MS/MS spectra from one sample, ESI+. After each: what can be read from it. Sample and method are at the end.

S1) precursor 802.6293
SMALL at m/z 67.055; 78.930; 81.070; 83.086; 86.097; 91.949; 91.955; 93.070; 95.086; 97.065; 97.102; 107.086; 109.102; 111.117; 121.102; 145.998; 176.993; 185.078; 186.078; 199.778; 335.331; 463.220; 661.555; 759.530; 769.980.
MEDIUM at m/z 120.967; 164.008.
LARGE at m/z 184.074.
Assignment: Likely the lipid PC 37:1 (C45H88NO8P, [M+H]+). The spectrum may be mixed. Elutes at 14.8 min. CE 27.5.
Assigned peaks: 184.074 C5H15NO4P+; 335.331 C23H43O+; 661.555 C38H78O6P+

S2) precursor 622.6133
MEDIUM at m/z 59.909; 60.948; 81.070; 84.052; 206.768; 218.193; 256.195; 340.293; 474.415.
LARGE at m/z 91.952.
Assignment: Best ion formula, uncertain: C40H80NO3+. This ion alone may not settle the call. Much of the strong signal is not assigned to this ion. Elutes at 14.6 min. CE 27.5.

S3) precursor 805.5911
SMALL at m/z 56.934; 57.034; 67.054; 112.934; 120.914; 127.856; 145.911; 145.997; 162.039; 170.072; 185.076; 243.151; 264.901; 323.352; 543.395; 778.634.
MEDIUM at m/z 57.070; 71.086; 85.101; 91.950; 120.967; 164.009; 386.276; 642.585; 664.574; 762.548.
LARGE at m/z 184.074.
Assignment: Composition C47H83NO7P+; not identified further. The selected precursor is its M+1 isotope peak. Elutes at 14.4 min. CE 27.5.

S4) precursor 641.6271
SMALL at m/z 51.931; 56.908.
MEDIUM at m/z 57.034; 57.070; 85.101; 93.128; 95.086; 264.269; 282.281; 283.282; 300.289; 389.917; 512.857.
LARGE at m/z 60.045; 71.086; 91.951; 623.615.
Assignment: Composition C40H82NO4+; not identified further. The selected precursor is its M+1 isotope peak. Elutes at 14.6 min. CE 27.5.

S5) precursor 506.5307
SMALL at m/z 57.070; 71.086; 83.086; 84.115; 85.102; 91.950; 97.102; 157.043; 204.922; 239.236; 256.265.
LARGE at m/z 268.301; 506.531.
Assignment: [M+H]+ of C34H67NO; a weak lead is N-[(Z)-octadec-9-enyl]hexadecanamide, CCCCCCCCC=CCCCCCCCCNC(=O)CCCCCCCCCCCCCCC or something close to it. Elutes at 14.2 min. CE 27.5.
Candidates for C34H67NO [M+H]+, with the chance of each: 0.59 N-[(Z)-octadec-9-enyl]hexadecanamide, CCCCCCCCC=CCCCCCCCCNC(=O)CCCCCCCCCCCCCCC; 0.41 something else
Assigned peaks: 57.070 C4H9+; 71.086 C5H11+; 83.086 C6H11+; 97.102 C7H13+; 239.236 C16H31O+; 256.265 C16H34NO+; 268.301 C18H38N+; 506.531 C34H68NO+ (precursor)

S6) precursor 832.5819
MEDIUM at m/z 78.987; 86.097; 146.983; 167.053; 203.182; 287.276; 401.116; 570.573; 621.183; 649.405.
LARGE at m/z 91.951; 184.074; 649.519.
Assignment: Ion C48H83NO8P+, likely [M+H]+ of C48H82NO8P; structure open. Class: Glycerophospholipids. This scan alone may not settle the call. Elutes at 14.8 min. CE 27.5.
Assigned peaks: 86.097 C5H12N+; 184.074 C5H15NO4P+; 287.276 C21H35+

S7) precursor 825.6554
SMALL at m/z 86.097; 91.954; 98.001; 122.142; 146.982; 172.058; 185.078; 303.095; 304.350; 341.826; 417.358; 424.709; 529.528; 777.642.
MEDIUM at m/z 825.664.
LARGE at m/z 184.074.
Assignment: Likely the lipid PC O-40:4 (C48H90NO7P, [M+H]+). The selected precursor is its M+1 isotope peak. Elutes at 14.5 min. CE 27.5.

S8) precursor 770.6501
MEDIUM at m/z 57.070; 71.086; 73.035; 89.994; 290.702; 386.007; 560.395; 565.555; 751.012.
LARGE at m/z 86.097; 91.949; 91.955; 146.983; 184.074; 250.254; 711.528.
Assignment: By mass alone: 86.097 C5H12N+, 71.086 C5H11+, 57.070 C4H9+. Elutes at 14.6 min. CE 27.5.

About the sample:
Organism or sample type: Mus musculus
Acquired on: Thermo Q Exactive Orbitrap
Material: blood plasma
Treatment: vehicle
Medium: high-fat diet
This injection: sample source: Plasma; diet: HFD; chromatography: Reversed phase; Thermo Acclaim C30 (150 x 2.1mm,3um)
Project: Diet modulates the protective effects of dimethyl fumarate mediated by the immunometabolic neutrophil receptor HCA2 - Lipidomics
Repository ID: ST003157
